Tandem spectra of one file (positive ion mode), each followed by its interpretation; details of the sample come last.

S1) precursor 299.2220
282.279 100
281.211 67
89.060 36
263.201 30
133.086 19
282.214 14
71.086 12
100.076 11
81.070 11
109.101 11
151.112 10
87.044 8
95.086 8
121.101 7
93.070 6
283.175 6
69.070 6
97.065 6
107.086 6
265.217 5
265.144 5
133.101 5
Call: Assigned ions: 281.211 C17H29O3+, 263.201 C17H27O2+. Likely formula C17H30O4 ([M+H]+, ion C17H31O4+). Confidence 0.82. It comes off at 4.9 min.

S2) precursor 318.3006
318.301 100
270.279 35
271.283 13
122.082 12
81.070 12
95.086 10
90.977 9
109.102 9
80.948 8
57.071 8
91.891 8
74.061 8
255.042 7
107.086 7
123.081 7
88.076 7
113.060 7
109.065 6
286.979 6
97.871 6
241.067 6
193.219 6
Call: Best ion formula, uncertain: C18H40NO3+. Confidence 0.88. It comes off at 4.9 min.
Possible structures for C18H36O3 [M+NH4]+ (probability): 2-hydroxyoctadecanoate, CCCCCCCCCCCCCCCCC(O)C(=O)O: 20%; other: 80%

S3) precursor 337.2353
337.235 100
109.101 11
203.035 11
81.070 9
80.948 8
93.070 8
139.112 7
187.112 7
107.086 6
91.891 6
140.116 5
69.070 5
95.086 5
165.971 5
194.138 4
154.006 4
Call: Best ion formula, uncertain: C18H34NaO4+. This scan alone may not settle the call. Confidence 0.76. It comes off at 4.9 min.

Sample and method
Source: Homo sapiens
Mass spectrometer: Q Exactive
Study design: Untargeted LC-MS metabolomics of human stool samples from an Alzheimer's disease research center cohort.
This injection: material: stool
Project: U19 Stanford ADRC Samples
Repository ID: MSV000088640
